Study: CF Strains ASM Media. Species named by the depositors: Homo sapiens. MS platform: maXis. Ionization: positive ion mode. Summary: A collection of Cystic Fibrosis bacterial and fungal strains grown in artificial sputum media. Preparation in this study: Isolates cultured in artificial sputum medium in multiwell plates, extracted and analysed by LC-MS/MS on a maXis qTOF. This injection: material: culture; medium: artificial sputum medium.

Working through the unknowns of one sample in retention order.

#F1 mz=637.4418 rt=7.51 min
m/z: 124.997 Int.: 106 (C4HN2O3+) / m/z: 125.095 Int.: 106 (C8H13O+) / m/z: 135.120 Int.: 158 / m/z: 137.126 Int.: 99 / m/z: 177.114 Int.: 103 / m/z: 184.072 Int.: 233 / m/z: 203.053 Int.: 101 (C3H11N2O8+) / m/z: 209.119 Int.: 84
m/z: 244.195 Int.: 95 / m/z: 252.288 Int.: 90 / m/z: 291.229 Int.: 125 (C14H31N2O4+) / m/z: 292.193 Int.: 92 / m/z: 319.223 Int.: 167 (C15H31N2O5+) / m/z: 320.241 Int.: 101 (C16H34NO5+) / m/z: 322.218 Int.: 103 (C22H28NO+) / m/z: 335.201 Int.: 99 (C23H27O2+)
m/z: 339.233 Int.: 108 (C23H31O2+) / m/z: 340.706 Int.: 92 / m/z: 341.207 Int.: 999 (C17H29N2O5+) / m/z: 342.206 Int.: 209 (C21H28NO3+) / m/z: 352.164 Int.: 112 / m/z: 357.211 Int.: 90 / m/z: 361.223 Int.: 103 (C18H33O7+) / m/z: 375.935 Int.: 93
m/z: 414.271 Int.: 88 / m/z: 495.095 Int.: 84 / m/z: 581.257 Int.: 93 / m/z: 590.466 Int.: 95
Call: Best ion formula, uncertain: C35H61N2O8+. This scan alone may not settle the call.

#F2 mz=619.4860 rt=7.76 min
m/z: 125.995 Int.: 39 / m/z: 185.077 Int.: 37 / m/z: 197.078 Int.: 45 (C8H14NaO4+) / m/z: 235.165 Int.: 37 / m/z: 248.911 Int.: 34 / m/z: 288.109 Int.: 35 / m/z: 291.086 Int.: 40 / m/z: 299.187 Int.: 41 (C16H27O5+)
m/z: 309.986 Int.: 37 / m/z: 311.935 Int.: 32 / m/z: 320.224 Int.: 47 / m/z: 321.240 Int.: 999 / m/z: 322.243 Int.: 155 / m/z: 323.248 Int.: 113 / m/z: 325.136 Int.: 32 / m/z: 338.153 Int.: 34
m/z: 408.360 Int.: 39 / m/z: 413.989 Int.: 73 / m/z: 455.984 Int.: 53 / m/z: 457.982 Int.: 33 / m/z: 475.963 Int.: 32 / m/z: 476.009 Int.: 51 / m/z: 477.979 Int.: 80 / m/z: 540.002 Int.: 121
m/z: 540.101 Int.: 32 / m/z: 555.932 Int.: 32 / m/z: 558.011 Int.: 43 / m/z: 617.393 Int.: 32
Call: Best ion formula, uncertain: C36H68NaO6+. This scan alone may not settle the call.

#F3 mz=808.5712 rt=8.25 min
m/z: 146.982 Int.: 231 / m/z: 148.125 Int.: 133 / m/z: 179.106 Int.: 160 (C11H15O2+) / m/z: 184.074 Int.: 999 (C5H15NO4P+) / m/z: 185.076 Int.: 122 / m/z: 247.111 Int.: 98 / m/z: 295.741 Int.: 142 / m/z: 334.213 Int.: 100 (C16H33NO4P+)
m/z: 356.220 Int.: 146 / m/z: 358.120 Int.: 95 / m/z: 368.376 Int.: 120 / m/z: 422.185 Int.: 109 / m/z: 435.311 Int.: 115 (C26H43O5+) / m/z: 519.263 Int.: 184 / m/z: 521.267 Int.: 109 / m/z: 600.517 Int.: 104
m/z: 606.558 Int.: 98 (C35H77NO4P+) / m/z: 628.549 Int.: 100 (C37H74NO6+) / m/z: 628.589 Int.: 98 (C38H78NO5+) / m/z: 690.377 Int.: 98 / m/z: 702.568 Int.: 133 / m/z: 729.032 Int.: 111 / m/z: 750.534 Int.: 107 (C39H77NO10P+) / m/z: 751.549 Int.: 111 (C40H80O10P+)
m/z: 773.542 Int.: 133 / m/z: 805.382 Int.: 124 / m/z: 805.521 Int.: 129 / m/z: 806.524 Int.: 111
Call: Best ion formula, uncertain: C42H83NO11P+. Likely class: Glycerophospholipids.
Chance of each structure for C42H82NO11P [M+H]+: CCCCCCCCCCCCCCCC(=O)OCC(COP(=O)([O-])OCC[N+](C)(C)C)OC(=O)CCCCCCCC1OOC(CCCCCCCC)O1, p=0.45; something else, p=0.55
